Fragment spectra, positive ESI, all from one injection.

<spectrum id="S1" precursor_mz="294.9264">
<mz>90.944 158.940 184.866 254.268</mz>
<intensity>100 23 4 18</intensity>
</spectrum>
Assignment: Likely inorganic or metal-containing ion. Observed at 10.0 min.

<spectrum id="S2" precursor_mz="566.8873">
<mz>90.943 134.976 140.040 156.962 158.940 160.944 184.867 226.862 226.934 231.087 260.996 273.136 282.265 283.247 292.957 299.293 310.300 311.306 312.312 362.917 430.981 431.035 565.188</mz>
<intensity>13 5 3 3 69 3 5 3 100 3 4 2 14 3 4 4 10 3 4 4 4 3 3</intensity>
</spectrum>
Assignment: Likely inorganic or metal-containing ion. Observed at 10.0 min.

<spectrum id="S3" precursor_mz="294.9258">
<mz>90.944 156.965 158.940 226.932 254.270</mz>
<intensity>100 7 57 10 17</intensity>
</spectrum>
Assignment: Likely inorganic or metal-containing ion. Observed at 9.9 min.

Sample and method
Species: Cyanobacteria
Instrument: maXis
Method: C18 reversed phase, ESI, maXis Q-TOF
Dataset: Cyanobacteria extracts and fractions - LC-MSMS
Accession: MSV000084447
